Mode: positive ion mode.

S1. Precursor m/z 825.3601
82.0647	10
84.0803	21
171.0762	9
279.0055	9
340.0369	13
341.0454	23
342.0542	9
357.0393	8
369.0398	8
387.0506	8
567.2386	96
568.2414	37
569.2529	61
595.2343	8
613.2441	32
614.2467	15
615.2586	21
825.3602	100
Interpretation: Fragments with one fitting formula: 171.0762 C7H11N2O3+, 84.0803 C5H10N+, 82.0647 C5H8N+. Formula: undetermined. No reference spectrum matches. RT = 5.7 min

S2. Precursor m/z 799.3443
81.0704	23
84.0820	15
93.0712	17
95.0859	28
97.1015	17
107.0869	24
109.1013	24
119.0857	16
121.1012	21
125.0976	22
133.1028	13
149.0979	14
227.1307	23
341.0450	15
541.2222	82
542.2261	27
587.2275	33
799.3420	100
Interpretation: Fragments with one fitting formula: 119.0857 C9H11+, 109.1013 C8H13+, 97.1015 C7H13+, 95.0859 C7H11+, 81.0704 C6H9+. Formula: undetermined. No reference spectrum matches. RT = 5.6 min

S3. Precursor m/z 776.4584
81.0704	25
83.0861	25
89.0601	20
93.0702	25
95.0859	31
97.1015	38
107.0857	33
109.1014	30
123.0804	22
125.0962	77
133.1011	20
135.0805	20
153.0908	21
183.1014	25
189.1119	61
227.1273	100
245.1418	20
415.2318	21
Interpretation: Fragments with one fitting formula: 109.1014 C8H13+, 107.0857 C8H11+, 97.1015 C7H13+, 95.0859 C7H11+, 93.0702 C7H9+, 89.0601 C4H9O2+, 83.0861 C6H11+, 81.0704 C6H9+. Formula: undetermined. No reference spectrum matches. RT = 5.2 min

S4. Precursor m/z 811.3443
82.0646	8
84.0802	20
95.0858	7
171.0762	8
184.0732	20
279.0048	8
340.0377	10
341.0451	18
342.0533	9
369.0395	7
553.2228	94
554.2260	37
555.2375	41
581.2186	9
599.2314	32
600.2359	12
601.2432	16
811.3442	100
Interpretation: Fragments with one fitting formula: 171.0762 C7H11N2O3+, 95.0858 C7H11+, 84.0802 C5H10N+, 82.0646 C5H8N+. Formula: undetermined. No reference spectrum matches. RT = 5.6 min

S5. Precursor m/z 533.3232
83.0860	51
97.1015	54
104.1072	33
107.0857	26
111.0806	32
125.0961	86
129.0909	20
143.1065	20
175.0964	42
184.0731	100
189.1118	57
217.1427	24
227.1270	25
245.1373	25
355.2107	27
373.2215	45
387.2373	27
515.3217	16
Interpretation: Fragments with one fitting formula: 143.1065 C8H15O2+, 129.0909 C7H13O2+, 111.0806 C7H11O+, 107.0857 C8H11+, 104.1072 C5H14NO+, 97.1015 C7H13+, 83.0860 C6H11+. Formula: undetermined. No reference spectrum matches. RT = 4.5 min

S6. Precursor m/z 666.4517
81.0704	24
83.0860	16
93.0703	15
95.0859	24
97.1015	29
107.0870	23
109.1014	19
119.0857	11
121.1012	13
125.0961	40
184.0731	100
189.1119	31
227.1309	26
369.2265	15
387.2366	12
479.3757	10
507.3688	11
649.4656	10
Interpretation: Fragments with one fitting formula: 119.0857 C9H11+, 109.1014 C8H13+, 97.1015 C7H13+, 95.0859 C7H11+, 93.0703 C7H9+, 83.0860 C6H11+, 81.0704 C6H9+. Formula: undetermined. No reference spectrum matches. RT = 5.6 min

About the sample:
Listed for the study as a whole: Homo sapiens, environmental samples
Acquired on: Orbitrap (Q-Exactive)
Study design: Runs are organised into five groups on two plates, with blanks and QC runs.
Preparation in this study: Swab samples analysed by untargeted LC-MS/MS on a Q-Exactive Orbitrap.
Material: swab
